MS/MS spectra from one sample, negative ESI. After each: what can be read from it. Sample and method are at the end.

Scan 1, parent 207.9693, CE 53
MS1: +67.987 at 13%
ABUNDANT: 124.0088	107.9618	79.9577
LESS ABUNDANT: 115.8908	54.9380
Reads as inorganic or metal-containing ion. (p = 0.65). RT = 666 s

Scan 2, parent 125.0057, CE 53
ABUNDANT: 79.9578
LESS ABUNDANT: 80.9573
Reads as inorganic or metal-containing ion. (p = 0.80) The spectrum may be mixed. RT = 672 s

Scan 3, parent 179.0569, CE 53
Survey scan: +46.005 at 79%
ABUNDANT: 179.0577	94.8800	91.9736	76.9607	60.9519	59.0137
Tentative composition C7H7N4O2-. Some main peaks are unassigned, so the spectrum may be mixed. RT = 672 s

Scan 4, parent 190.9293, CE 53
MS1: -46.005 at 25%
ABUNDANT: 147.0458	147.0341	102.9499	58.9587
Reads as inorganic or metal-containing ion. A better scan would help confirm this. (p = 0.78). RT = 663 s

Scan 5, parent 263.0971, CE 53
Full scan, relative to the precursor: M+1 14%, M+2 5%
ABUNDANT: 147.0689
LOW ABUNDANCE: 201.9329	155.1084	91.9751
Ion C12H15N4OS-, likely [M-H]- of C12H16N4OS; structure open. A better scan would help confirm this. (p = 0.91). RT = 659 s.
Assigned peaks: 147.0689: C7H7N4-

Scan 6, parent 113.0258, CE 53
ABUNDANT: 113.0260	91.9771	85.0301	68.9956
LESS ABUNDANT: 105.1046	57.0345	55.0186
No annotation. The spectrum may be mixed. RT = 653 s

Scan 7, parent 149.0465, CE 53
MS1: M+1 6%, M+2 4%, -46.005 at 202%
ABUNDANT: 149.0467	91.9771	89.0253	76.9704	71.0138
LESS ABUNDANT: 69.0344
Tentative composition C5H9O5-. (p = 0.72). RT = 666 s.
Assigned peaks: 69.0344: C4H5O- loss of CH4O4 | 71.0138: C3H3O2- loss of C2H6O3 | 89.0253: C3H5O3- loss of C2H4O2 | 149.0467: C5H9O5- (precursor)

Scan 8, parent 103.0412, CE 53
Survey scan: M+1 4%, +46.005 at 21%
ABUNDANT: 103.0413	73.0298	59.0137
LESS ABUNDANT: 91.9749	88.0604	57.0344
No annotation. RT = 662 s

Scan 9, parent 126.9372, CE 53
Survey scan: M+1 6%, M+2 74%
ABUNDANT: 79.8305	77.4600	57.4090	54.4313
Reads as inorganic or metal-containing ion. A better scan would help confirm this. (p = 0.78). RT = 659 s

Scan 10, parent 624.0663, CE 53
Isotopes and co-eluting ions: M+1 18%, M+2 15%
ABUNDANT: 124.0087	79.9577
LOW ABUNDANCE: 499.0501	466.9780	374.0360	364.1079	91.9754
Formula candidates: C17H28N3O16P2S- (100% of fragment height). RT = 672 s

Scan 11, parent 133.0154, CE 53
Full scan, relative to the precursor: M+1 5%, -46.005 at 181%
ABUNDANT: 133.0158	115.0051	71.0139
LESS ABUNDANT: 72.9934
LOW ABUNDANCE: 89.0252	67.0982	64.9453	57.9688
Mass differences fit H2O to 115.0051. RT = 672 s

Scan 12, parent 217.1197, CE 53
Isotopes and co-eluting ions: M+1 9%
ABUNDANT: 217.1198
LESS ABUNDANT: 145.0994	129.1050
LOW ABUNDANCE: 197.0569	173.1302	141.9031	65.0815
Ion C9H17N2O4-, likely [M-H]- of C9H18N2O4; structure open. Class: Carboxylic acids and derivatives. A better scan would help confirm this. (p = 0.77). RT = 672 s.
Assigned peaks: 145.0994: C6H13N2O2- loss of C3H4O2 | 173.1302: C8H17N2O2- loss of CO2 | 217.1198: C9H17N2O4- (precursor)

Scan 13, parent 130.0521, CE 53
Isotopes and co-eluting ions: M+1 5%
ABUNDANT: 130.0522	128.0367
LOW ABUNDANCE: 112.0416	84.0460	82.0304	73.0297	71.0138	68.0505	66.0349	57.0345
Mass differences fit CH2O2 to 84.0460. RT = 669 s

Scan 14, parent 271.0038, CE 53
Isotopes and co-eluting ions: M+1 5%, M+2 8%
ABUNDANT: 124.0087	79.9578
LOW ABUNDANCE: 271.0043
Tentative composition C12H8NaO4S-. Another ion of the same compound would help confirm this. (p = 0.86). RT = 669 s

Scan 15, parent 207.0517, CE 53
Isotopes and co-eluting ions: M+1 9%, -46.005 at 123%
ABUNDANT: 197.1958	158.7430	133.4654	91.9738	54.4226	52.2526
Tentative composition C7H11O7-. A better scan would help confirm this. Some main peaks are unassigned, so the spectrum may be mixed. RT = 656 s

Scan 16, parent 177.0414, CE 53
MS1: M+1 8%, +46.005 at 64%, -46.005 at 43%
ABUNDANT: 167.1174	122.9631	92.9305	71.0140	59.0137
Tentative composition C7H5N4O2-. Some main peaks are unassigned, so the spectrum may be mixed. RT = 659 s

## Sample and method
Organism: Rattus norvegicus
MS platform: Thermo Q Exactive Orbitrap
Sample metadata: material: serum; time: 3 weeks treatment; health: chronic social isolation (depression model); treatment: vehicle (saline); group: Chronic social isolation
Data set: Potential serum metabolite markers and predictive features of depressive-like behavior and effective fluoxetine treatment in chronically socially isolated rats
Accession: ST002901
